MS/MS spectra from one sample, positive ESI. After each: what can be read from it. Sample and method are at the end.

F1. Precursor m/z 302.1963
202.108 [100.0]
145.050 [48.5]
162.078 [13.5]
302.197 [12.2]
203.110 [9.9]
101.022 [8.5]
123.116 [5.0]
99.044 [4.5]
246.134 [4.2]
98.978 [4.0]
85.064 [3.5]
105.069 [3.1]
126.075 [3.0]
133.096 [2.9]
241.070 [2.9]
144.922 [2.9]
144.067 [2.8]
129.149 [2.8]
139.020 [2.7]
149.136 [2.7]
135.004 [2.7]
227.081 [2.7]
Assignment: Peaks explained: 202.108 C9H16NO4+, 162.078 C6H12NO4+, 145.050 C6H9O4+, 123.116 C9H15+, 101.022 C4H5O3+, 99.044 C5H7O2+. Tentatively CC1(C)CC(O)CC(C)(C)N1CCOC(=O)CCC(=O)O (C15H27NO5, [M+H]+). Confidence 0.70. tR 0.6 min.
Possible structures for C15H27NO5 [M+H]+ (probability): CC1(C)CC(O)CC(C)(C)N1CCOC(=O)CCC(=O)O 0.70 | other 0.30

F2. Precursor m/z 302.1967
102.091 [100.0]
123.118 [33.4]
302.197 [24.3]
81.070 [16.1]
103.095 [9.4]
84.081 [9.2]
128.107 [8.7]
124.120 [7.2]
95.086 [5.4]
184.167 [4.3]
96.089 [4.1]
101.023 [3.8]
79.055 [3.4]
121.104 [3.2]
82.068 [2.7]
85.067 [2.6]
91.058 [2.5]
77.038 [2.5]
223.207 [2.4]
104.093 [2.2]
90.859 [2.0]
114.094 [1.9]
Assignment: Fragment formulas: 123.118 C9H15+, 102.091 C5H12NO+. Tentatively CC1(C)CC(OC(=O)CCC(=O)O)CC(C)(C)N1CCO (C15H27NO5, [M+H]+). Confidence 0.64. tR 0.8 min.
Possible structures for C15H27NO5 [M+H]+ (probability): CC1(C)CC(OC(=O)CCC(=O)O)CC(C)(C)N1CCO 0.64 | CC1(C)CC(O)CC(C)(C)N1CCOC(=O)CCC(=O)O 0.05 | CCON1C(C)(C)CC(OC(=O)CCC(=O)O)CC1(C)C 0.04 | CC(O)N1C(C)(C)CC(OC(=O)CCC(=O)O)CC1(C)C 0.03 | other 0.24

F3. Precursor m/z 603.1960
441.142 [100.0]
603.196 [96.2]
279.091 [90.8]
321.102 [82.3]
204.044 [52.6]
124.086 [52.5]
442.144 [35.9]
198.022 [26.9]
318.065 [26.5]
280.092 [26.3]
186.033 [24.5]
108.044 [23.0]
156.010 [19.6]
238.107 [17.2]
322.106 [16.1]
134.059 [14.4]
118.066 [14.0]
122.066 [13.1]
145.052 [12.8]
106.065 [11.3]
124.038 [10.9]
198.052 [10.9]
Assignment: Fragment formulas: 198.022 C8H8NO3S+, 124.086 C6H10N3+, 108.044 C6H6NO+. Tentatively Cc1cc(C)nc(NS(=O)(=O)c2ccc(NC3OC(CO)C(OC4OC(CO)C(O)C(O)C4O)C(O)C3O)cc2)n1 or a related isomer (C24H34N4O12S, [M+H]+). Class: Benzene and substituted derivatives. Confidence 0.61. tR 0.9 min.
Possible structures for C24H34N4O12S [M+H]+ (probability): Cc1cc(C)nc(NS(=O)(=O)c2ccc(NC3OC(CO)C(OC4OC(CO)C(O)C(O)C4O)C(O)C3O)cc2)n1 0.61 | other 0.39

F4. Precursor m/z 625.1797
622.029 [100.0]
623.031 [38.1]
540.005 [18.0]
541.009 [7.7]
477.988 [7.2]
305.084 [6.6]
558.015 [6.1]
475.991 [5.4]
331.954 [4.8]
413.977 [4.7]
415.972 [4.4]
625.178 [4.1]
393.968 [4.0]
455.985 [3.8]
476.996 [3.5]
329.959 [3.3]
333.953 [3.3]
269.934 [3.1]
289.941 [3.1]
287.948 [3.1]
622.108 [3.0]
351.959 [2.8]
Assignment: Ion formula C28H33O16+; adduct and structure open. Some main peaks are unassigned, so the spectrum may be mixed. tR 0.9 min.

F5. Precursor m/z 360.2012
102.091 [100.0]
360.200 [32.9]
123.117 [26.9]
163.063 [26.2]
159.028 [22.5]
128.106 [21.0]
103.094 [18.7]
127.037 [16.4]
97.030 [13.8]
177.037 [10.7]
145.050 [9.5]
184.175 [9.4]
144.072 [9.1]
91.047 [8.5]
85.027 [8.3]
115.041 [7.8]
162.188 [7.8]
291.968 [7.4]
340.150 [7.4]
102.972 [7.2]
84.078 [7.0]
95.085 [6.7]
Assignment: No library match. No formula scored well. Low-mass fragments fit 97.030 C5H5O2+. tR 1.2 min.

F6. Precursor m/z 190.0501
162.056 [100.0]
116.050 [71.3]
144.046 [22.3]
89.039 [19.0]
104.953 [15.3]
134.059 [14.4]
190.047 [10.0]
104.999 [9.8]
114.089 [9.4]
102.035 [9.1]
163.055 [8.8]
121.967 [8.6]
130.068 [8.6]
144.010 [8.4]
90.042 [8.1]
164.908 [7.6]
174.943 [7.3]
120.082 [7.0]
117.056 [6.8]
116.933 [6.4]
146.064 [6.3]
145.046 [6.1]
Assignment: Ion C10H8NO3+, likely [M+H]+ of C10H7NO3; structure open. This scan alone may not settle the call. Confidence 0.91. tR 1.4 min.
Possible structures for C10H7NO3 [M+H]+ (probability): Kynurenic acid, O=C(O)c1cc(=O)c2ccccc2[nH]1 0.15 | 8-hydroxy-2-quinolinecarboxylic acid, O=C(O)c1ccc2cccc(O)c2n1 0.06 | other 0.79

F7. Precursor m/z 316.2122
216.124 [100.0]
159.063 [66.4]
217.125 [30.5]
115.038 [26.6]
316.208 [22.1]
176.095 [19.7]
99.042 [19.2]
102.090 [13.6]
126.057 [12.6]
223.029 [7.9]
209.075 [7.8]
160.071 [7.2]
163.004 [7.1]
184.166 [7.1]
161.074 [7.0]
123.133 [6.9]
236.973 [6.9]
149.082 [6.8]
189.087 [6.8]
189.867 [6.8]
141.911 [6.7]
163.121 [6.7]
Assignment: Fragments: 216.124 C10H18NO4+, 115.038 C5H7O3+, 102.090 C5H12NO+. Best ion formula, uncertain: C16H30NO5+. Confidence 0.56. tR 1.4 min.
Possible structures for C16H29NO5 [M+H]+ (probability): COC(=O)CCC(=O)OCCN1C(C)(C)CC(O)CC1(C)C 0.21 | COC(=O)CCC(=O)OCCN1C(C)(C)CCC(O)C1(C)C 0.04 | C=C(CC(=O)OC)OOCCN1C(C)(C)CC(O)CC1(C)C 0.03 | other 0.72

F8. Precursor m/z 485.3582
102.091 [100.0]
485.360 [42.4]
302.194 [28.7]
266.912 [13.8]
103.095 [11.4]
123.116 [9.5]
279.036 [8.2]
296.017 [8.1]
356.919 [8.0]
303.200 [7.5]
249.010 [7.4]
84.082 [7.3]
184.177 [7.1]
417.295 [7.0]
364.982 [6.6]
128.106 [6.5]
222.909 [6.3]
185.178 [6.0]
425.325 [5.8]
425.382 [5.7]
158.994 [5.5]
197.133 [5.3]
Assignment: Fragment formulas: 123.116 C9H15+, 102.091 C5H12NO+, 84.082 C5H10N+. Best ion formula, uncertain: C26H49N2O6+. Confidence 0.53. tR 1.6 min.
Possible structures for C26H48N2O6 [M+H]+ (probability): CC1(C)CC(OC(=O)CCC(=O)OC2CC(C)(C)N(CCO)C(C)(C)C2)CC(C)(C)N1CCO 0.14 | CCON1C(C)(C)CC(OC(=O)CCC(=O)OC2CC(C)(C)N(OCC)C(C)(C)C2)CC1(C)C 0.07 | CC(O)N1C(C)(C)CC(OC(=O)CCC(=O)OC2CC(C)(C)N(C(C)O)C(C)(C)C2)CC1(C)C 0.04 | CC1(C)CC(C(CC(=O)O)(C(=O)O)C2CC(C)(C)N(CCO)C(C)(C)C2)CC(C)(C)N1CCO 0.04 | other 0.71

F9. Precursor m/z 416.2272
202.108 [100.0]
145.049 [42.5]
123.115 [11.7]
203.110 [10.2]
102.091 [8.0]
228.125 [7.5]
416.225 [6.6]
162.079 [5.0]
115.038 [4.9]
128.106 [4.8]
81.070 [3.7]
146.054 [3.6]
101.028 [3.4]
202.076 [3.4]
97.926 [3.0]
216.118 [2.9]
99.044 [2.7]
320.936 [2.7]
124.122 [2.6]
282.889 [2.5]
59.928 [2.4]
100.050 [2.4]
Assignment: Ion C20H34NO8+, likely [M+H]+ of C20H33NO8; structure open. Confidence 0.80. tR 3.0 min.
Possible structures for C20H33NO8 [M+H]+ (probability): COC(=O)CCC(=O)OC1CC(C)(C)N(CCOC(=O)CCC(=O)O)C(C)(C)C1 (in silico) 0.18 | other 0.82

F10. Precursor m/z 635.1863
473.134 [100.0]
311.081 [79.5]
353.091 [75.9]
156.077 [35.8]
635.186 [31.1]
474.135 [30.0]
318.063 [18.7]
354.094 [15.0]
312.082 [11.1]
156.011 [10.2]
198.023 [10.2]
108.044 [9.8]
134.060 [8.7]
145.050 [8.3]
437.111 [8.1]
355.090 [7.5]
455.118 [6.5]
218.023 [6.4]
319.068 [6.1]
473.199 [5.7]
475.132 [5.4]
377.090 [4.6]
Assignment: [M+H]+ of C24H34N4O14S; probably COc1cc(NS(=O)(=O)c2ccc(NC3OC(CO)C(OC4OC(CO)C(O)C(O)C4O)C(O)C3O)cc2)nc(OC)n1 or a near isomer. Confidence 0.73. tR 3.1 min.
Possible structures for C24H34N4O14S [M+H]+ (probability): COc1cc(NS(=O)(=O)c2ccc(NC3OC(CO)C(OC4OC(CO)C(O)C(O)C4O)C(O)C3O)cc2)nc(OC)n1 0.73 | other 0.27

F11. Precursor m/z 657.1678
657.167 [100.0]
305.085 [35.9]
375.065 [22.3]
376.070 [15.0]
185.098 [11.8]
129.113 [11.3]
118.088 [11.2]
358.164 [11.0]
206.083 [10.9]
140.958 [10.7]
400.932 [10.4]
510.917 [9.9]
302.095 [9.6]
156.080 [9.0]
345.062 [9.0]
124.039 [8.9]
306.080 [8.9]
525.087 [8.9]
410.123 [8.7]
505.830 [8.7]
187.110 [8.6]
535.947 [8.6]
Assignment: Tentatively COc1cc(NS(=O)(=O)c2ccc(NC3OC(CO)C(OC4OC(CO)C(O)C(O)C4O)C(O)C3O)cc2)nc(OC)n1 or a related isomer (C24H34N4O14S, [M+Na]+). Another ion of the same compound would help confirm this. Confidence 0.69. tR 3.1 min.

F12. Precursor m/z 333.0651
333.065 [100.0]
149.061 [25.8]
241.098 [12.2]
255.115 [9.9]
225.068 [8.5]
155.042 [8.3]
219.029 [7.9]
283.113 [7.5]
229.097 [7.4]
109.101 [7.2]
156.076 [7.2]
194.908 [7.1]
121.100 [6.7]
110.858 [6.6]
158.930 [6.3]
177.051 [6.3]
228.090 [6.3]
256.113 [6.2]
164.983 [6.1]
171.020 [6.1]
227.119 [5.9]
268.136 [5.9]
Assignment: Ion formula C12H14N4NaO4S+; adduct and structure open. Another ion of the same compound would help confirm this. tR 3.9 min.

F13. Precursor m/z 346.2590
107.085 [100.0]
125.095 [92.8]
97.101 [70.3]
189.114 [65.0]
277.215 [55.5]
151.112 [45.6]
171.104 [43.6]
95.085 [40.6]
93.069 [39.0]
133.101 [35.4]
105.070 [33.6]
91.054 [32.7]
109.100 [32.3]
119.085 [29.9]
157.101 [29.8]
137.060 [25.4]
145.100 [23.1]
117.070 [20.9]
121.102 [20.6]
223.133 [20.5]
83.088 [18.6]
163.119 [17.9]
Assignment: Best ion formula, uncertain: C18H36NO5+. This scan alone may not settle the call. Confidence 0.74. tR 6.1 min.

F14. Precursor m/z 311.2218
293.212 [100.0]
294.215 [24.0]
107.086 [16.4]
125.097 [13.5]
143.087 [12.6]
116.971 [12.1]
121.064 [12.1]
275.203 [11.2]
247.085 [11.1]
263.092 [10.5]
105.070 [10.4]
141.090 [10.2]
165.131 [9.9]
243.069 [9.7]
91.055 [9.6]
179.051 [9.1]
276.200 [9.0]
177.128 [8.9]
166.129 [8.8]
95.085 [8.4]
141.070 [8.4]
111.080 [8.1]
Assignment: Best ion formula, uncertain: C18H31O4+. Confidence 0.80. tR 6.1 min.

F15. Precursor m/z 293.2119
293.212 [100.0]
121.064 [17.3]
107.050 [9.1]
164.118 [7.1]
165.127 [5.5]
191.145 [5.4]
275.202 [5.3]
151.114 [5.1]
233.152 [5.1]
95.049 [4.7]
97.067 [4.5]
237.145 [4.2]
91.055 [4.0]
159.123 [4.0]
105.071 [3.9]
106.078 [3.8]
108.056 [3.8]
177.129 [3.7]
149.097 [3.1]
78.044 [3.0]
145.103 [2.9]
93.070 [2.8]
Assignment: Ion C18H29O3+, likely [M+H]+ of C18H28O3; structure open. Confidence 0.70. tR 6.3 min.
Possible structures for C18H28O3 [M+H]+ (probability): 8-[3-oxo-2-[(E)-pent-2-enyl]cyclopenten-1-yl]octanoic acid, CCC=CCC1=C(CCCCCCCC(=O)O)CCC1=O 0.24 | 10-OPDA, CCC=CCC1C=CC(=O)C1CCCCCCCC(=O)O 0.07 | 8-[5-[(E)-hex-1-enyl]furan-2-yl]octanoic acid, CCCCC=Cc1ccc(CCCCCCCC(=O)O)o1 0.06 | other 0.63

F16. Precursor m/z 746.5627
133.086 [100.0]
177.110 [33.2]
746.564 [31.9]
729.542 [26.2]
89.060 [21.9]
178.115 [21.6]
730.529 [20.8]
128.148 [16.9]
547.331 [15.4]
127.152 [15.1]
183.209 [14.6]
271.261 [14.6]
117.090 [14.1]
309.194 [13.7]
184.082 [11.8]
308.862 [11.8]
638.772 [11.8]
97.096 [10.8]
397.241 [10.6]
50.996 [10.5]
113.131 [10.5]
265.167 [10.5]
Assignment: Assigned ions: 729.542 C37H77O13+, 133.086 C6H13O3+. Best ion formula, uncertain: C37H80NO13+. Confidence 0.74. tR 7.4 min.

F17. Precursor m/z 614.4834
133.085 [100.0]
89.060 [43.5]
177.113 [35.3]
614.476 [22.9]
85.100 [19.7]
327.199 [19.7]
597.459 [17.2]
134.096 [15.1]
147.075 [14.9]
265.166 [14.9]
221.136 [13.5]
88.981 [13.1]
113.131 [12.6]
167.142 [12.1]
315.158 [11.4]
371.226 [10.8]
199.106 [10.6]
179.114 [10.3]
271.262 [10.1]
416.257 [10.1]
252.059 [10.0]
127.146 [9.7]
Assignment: Best ion formula, uncertain: C31H68NO10+. Confidence 0.65. tR 7.4 min.
Possible structures for C31H64O10 [M+NH4]+ (probability): CCCCCCCCCCCCCOCCOCCOCCOCCOCCOCCOCCOCCOCCO 0.22 | other 0.78

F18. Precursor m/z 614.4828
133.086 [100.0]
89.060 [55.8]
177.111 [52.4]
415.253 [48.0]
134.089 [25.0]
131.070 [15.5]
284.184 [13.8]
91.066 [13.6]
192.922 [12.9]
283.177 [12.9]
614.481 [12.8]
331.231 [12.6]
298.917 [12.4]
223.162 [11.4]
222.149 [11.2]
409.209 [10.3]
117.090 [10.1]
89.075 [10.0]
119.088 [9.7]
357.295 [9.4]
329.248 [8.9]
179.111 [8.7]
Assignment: Ion C31H68NO10+, likely [M+NH4]+ of C31H64O10; structure open. This scan alone may not settle the call. Confidence 0.71. tR 7.6 min.
Possible structures for C31H64O10 [M+NH4]+ (probability): CCCCCCCCCCCCCOCCOCCOCCOCCOCCOCCOCCOCCOCCO 0.22 | CC(C)CCCCCCCCCCOCCOCCOCCOCCOCCOCCOCCOCCOCCO 0.04 | other 0.74

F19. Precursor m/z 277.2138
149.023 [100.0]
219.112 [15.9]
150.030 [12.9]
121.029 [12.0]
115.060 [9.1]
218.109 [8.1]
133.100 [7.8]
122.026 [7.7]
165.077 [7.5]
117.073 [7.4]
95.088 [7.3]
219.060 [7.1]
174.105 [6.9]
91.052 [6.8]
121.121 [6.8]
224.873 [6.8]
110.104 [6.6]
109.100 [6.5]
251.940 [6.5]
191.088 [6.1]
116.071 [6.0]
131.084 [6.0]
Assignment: Best ion formula, uncertain: C18H29O2+. This scan alone may not settle the call. Some main peaks are unassigned, so the spectrum may be mixed. tR 7.8 min.

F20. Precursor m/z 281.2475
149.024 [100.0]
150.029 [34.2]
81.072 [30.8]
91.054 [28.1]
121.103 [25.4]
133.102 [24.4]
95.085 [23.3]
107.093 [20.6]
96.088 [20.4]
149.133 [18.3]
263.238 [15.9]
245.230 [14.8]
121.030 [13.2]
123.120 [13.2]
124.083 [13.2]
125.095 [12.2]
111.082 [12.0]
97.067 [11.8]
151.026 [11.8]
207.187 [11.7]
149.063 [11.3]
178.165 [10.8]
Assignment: Best ion formula, uncertain: C18H33O2+. Some main peaks are unassigned, so the spectrum may be mixed. tR 8.1 min.

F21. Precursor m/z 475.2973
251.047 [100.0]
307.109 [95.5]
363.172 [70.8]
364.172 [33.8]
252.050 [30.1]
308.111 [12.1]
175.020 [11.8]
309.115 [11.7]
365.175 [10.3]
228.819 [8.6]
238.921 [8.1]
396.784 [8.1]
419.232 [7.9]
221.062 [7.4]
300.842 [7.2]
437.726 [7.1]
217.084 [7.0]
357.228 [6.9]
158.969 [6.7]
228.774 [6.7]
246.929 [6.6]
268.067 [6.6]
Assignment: Tentatively bis(2,4-ditert-butylphenyl) hydrogen phosphate, CC(C)(C)c1ccc(OP(=O)(O)Oc2ccc(C(C)(C)C)cc2C(C)(C)C)c(C(C)(C)C)c1 (C28H43O4P, [M+H]+). Class: Organic phosphoric acids and derivatives. This scan alone may not settle the call. Confidence 0.54. tR 8.2 min.
Possible structures for C28H43O4P [M+H]+ (probability): bis(2,4-ditert-butylphenyl) hydrogen phosphate, CC(C)(C)c1ccc(OP(=O)(O)Oc2ccc(C(C)(C)C)cc2C(C)(C)C)c(C(C)(C)C)c1 0.54 | other 0.46

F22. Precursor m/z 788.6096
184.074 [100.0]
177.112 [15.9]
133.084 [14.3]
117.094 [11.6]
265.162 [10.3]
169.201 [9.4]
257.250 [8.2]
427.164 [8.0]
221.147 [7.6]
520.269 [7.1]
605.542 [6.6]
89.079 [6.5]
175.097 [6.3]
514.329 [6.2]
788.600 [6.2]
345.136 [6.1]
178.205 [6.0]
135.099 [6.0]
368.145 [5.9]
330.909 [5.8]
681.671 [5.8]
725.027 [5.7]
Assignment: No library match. No formula scored well. tR 8.2 min.

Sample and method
Species: Homo sapiens
Acquired on: maXis
Method: RPLC positive mode, maXis impact HD
Material: breast milk
Title: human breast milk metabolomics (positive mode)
